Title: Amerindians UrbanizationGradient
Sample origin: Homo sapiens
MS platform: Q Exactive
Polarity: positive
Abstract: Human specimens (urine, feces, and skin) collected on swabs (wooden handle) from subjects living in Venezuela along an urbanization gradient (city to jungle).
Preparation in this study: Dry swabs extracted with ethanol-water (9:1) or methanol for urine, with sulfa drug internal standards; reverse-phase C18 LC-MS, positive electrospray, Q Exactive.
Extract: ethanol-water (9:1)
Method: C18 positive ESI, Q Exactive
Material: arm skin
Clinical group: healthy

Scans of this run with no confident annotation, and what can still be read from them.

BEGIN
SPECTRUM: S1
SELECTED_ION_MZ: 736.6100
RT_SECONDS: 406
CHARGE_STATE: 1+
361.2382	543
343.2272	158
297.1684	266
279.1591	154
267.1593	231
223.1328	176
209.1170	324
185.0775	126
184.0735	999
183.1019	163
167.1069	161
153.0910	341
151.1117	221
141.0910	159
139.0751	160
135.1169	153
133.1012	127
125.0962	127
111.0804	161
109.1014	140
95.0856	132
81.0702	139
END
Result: By mass alone: 135.1169 C10H15+, 109.1014 C8H13+, 95.0856 C7H11+, 81.0702 C6H9+.

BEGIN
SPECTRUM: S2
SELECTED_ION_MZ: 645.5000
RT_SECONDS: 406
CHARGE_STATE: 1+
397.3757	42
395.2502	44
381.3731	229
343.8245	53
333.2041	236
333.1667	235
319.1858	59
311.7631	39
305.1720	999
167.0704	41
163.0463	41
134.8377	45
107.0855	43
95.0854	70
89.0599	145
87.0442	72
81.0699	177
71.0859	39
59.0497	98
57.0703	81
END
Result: By mass alone: 95.0854 C7H11+, 89.0599 C4H9O2+, 87.0442 C4H7O2+, 81.0699 C6H9+, 59.0497 C3H7O+, 57.0703 C4H9+.

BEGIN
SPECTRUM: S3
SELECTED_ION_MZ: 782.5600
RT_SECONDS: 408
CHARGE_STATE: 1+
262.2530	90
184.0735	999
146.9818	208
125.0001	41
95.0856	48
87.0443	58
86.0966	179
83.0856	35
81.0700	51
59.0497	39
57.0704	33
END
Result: By mass alone: 87.0443 C4H7O2+, 86.0966 C5H12N+, 81.0700 C6H9+.

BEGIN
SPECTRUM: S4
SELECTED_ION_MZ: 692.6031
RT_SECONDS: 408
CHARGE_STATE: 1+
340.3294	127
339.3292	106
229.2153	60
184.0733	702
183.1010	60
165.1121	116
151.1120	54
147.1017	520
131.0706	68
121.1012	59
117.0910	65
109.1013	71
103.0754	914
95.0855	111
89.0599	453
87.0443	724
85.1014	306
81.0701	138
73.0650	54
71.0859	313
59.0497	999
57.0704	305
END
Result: Tentative formulas, best first: C39H82NO8+ (93% of fragment height). If C39H82NO8+: assigned ions: 229.2153 C14H29O2+, 183.1010 C10H15O3+, 165.1121 C7H17O4+, 151.1120 C10H15O+, 147.1017 C7H15O3+, 131.0706 C6H11O3+, 117.0910 C6H13O2+, 109.1013 C8H13+, 103.0754 C5H11O2+, 95.0855 C7H11+, 87.0443 C4H7O2+, 85.1014 C6H13+, 81.0701 C6H9+, 73.0650 C4H9O+, 71.0859 C5H11+, 59.0497 C3H7O+, 57.0704 C4H9+.

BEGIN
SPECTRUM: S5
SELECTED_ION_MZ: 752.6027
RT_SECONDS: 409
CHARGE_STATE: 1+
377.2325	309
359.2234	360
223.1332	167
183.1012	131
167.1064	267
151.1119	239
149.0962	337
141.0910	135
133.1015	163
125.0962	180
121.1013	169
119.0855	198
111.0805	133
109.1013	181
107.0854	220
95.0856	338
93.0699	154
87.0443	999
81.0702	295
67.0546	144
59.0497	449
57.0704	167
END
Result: Tentative formulas, best first: C44H82NO8+ (100% of fragment height). The first would be C44H81NO8 as [M+H]+. If C44H82NO8+: fragments: 377.2325 C22H33O5+, 359.2234 C22H31O4+, 223.1332 C13H19O3+, 183.1012 C10H15O3+, 167.1064 C10H15O2+, 151.1119 C10H15O+, 141.0910 C8H13O2+, 119.0855 C9H11+, 111.0805 C7H11O+, 109.1013 C8H13+, 107.0854 C8H11+, 95.0856 C7H11+, 93.0699 C7H9+, 87.0443 C4H7O2+, 81.0702 C6H9+, 67.0546 C5H7+, 59.0497 C3H7O+, 57.0704 C4H9+.

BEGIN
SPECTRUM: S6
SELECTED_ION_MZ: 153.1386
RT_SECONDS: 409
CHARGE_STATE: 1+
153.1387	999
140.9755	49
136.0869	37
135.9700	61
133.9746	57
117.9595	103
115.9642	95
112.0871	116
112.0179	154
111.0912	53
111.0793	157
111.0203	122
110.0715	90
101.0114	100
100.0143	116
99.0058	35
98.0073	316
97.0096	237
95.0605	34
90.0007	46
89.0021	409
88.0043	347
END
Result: Composition C9H17N2+; not identified further. This ion alone may not settle the call. Some main peaks are unassigned, so the spectrum may be mixed.

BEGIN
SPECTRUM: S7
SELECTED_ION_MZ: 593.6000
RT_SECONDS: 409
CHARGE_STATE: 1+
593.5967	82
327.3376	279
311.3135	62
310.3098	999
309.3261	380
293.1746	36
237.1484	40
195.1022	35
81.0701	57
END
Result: Likely CCCCCCCCCCCCCCCCCC(=O)NCCNC(=O)CCCCCCCCCCCCCCCCC or a close isomer (C38H76N2O2, [M+H]+). Likely class: Fatty Acyls. (p = 0.74).
Assigned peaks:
- 81.0701 = C6H9+
- 309.3261 = C20H41N2+
- 310.3098 = C20H40NO+
- 327.3376 = C20H43N2O+
- 593.5967 = C38H77N2O2+ (precursor)
Ranked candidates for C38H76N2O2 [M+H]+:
- CCCCCCCCCCCCCCCCCC(=O)NCCNC(=O)CCCCCCCCCCCCCCCCC (74%)
- other (26%)

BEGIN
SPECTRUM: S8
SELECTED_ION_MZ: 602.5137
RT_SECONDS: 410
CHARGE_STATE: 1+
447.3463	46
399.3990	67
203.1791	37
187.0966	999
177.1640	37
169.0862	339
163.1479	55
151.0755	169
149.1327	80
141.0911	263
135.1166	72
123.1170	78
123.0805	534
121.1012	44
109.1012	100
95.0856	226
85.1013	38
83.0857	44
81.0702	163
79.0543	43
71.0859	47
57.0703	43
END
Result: Likely formula C38H64O4 ([M+NH4]+, ion C38H68NO4+). (p = 0.77).
Assigned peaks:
- 57.0703 = C4H9+
- 71.0859 = C5H11+
- 79.0543 = C6H7+
- 81.0702 = C6H9+
- 83.0857 = C6H11+
- 95.0856 = C7H11+
- 109.1012 = C8H13+
- 123.1170 = C9H15+
- 135.1166 = C10H15+
- 141.0911 = C8H13O2+
- 149.1327 = C11H17+
- 151.0755 = C9H11O2+
- 163.1479 = C12H19+
- 169.0862 = C9H13O3+
- 187.0966 = C9H15O4+
- 399.3990 = C29H51+
- 447.3463 = C28H47O4+

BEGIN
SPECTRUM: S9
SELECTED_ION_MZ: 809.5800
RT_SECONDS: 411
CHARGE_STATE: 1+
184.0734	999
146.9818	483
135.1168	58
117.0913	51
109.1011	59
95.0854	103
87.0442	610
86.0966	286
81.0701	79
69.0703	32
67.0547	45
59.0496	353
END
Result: By mass alone: 135.1168 C10H15+, 117.0913 C6H13O2+, 109.1011 C8H13+, 95.0854 C7H11+, 87.0442 C4H7O2+, 86.0966 C5H12N+, 81.0701 C6H9+, 59.0496 C3H7O+.

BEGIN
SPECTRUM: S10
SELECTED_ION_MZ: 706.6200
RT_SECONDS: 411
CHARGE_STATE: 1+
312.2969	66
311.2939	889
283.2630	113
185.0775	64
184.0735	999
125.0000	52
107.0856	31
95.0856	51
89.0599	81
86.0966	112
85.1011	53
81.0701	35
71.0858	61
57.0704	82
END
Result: By mass alone: 95.0856 C7H11+, 89.0599 C4H9O2+, 86.0966 C5H12N+, 85.1011 C6H13+, 71.0858 C5H11+, 57.0704 C4H9+.

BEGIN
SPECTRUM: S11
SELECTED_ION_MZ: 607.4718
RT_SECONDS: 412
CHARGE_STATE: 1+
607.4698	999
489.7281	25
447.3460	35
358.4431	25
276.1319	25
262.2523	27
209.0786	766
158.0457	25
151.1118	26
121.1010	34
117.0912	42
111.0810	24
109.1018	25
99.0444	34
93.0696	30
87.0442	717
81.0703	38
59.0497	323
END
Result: By mass alone: 117.0912 C6H13O2+, 87.0442 C4H7O2+, 59.0497 C3H7O+.

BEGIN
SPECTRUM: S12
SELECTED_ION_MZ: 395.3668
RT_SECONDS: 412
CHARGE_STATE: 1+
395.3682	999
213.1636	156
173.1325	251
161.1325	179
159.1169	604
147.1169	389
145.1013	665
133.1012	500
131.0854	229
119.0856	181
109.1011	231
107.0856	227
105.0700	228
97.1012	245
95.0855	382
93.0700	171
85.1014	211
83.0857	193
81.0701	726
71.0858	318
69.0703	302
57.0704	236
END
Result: Likely formula C29H50O2 ([M+H-2H2O]+, ion C29H47+). (p = 0.86).
Assigned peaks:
- 57.0704 = C4H9+
- 69.0703 = C5H9+
- 71.0858 = C5H11+
- 81.0701 = C6H9+
- 83.0857 = C6H11+
- 85.1014 = C6H13+
- 93.0700 = C7H9+
- 95.0855 = C7H11+
- 97.1012 = C7H13+
- 105.0700 = C8H9+
- 107.0856 = C8H11+
- 109.1011 = C8H13+
- 119.0856 = C9H11+
- 131.0854 = C10H11+
- 145.1013 = C11H13+
- 147.1169 = C11H15+
- 159.1169 = C12H15+
- 161.1325 = C12H17+
- 173.1325 = C13H17+
- 213.1636 = C16H21+
- 395.3682 = C29H47+ (precursor)

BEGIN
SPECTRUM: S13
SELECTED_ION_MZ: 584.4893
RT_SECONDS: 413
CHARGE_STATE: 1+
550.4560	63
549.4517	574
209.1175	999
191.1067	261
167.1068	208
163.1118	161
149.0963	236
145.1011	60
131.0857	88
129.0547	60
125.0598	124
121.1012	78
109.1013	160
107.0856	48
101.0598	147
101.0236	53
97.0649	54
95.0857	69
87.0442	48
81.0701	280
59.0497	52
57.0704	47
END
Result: Neutral losses: H2O + NH3 to 549.4517. Tentative formulas, best first: C34H66NO6+ (97% of fragment height). The first would be C34H62O6 as [M+NH4]+. If C34H66NO6+: peaks explained: 549.4517 C34H61O5+, 209.1175 C12H17O3+, 191.1067 C12H15O2+, 167.1068 C10H15O2+, 163.1118 C11H15O+, 145.1011 C11H13+, 131.0857 C10H11+, 129.0547 C6H9O3+, 125.0598 C7H9O2+, 109.1013 C8H13+, 107.0856 C8H11+, 101.0598 C5H9O2+, 101.0236 C4H5O3+, 97.0649 C6H9O+, 95.0857 C7H11+, 87.0442 C4H7O2+, 81.0701 C6H9+, 59.0497 C3H7O+, 57.0704 C4H9+.

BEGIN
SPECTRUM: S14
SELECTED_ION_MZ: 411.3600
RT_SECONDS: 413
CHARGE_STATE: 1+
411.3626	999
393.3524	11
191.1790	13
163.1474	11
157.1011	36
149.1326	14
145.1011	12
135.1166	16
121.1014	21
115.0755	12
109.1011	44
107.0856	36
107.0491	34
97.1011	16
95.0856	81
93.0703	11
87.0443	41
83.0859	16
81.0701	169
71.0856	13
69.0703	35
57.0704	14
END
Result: Likely formula C29H46O ([M+H]+, ion C29H47O+). (p = 0.80).
Assigned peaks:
- 57.0704 = C4H9+
- 69.0703 = C5H9+
- 71.0856 = C5H11+
- 81.0701 = C6H9+
- 83.0859 = C6H11+
- 93.0703 = C7H9+
- 95.0856 = C7H11+
- 97.1011 = C7H13+
- 107.0491 = C7H7O+
- 107.0856 = C8H11+
- 109.1011 = C8H13+
- 135.1166 = C10H15+
- 145.1011 = C11H13+
- 149.1326 = C11H17+
- 157.1011 = C12H13+
- 163.1474 = C12H19+
- 191.1790 = C14H23+
- 393.3524 = C29H45+ loss of H2O
- 411.3626 = C29H47O+ (precursor)
Ranked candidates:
- Stigmasta-3,5-dien-7-one, CCC(CCC(C)C1CCC2C3C(=O)C=C4C=CCCC4(C)C3CCC12C)C(C)C as [M+H]+ (32%)
- CCC(CCC(C)C1CCC2C3C(=O)C=C4CC(O)CCC4(C)C3CCC12C)C(C)C as [M+H-H2O]+ (6%)
- Stigmasta-4,6-dien-3-one, CCC(CCC(C)C1CCC2C3C=CC4=CC(=O)CCC4(C)C3CCC12C)C(C)C as [M+H]+ (4%)
- other (58%)

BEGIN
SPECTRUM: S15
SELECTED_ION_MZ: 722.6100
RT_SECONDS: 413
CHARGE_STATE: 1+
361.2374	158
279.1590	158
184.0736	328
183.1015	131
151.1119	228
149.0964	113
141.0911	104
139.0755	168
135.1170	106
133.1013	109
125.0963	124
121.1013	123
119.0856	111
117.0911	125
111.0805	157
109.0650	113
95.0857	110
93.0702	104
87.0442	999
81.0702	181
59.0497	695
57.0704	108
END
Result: By mass alone: 135.1170 C10H15+, 119.0856 C9H11+, 109.0650 C7H9O+, 95.0857 C7H11+, 93.0702 C7H9+, 87.0442 C4H7O2+, 81.0702 C6H9+, 59.0497 C3H7O+, 57.0704 C4H9+.
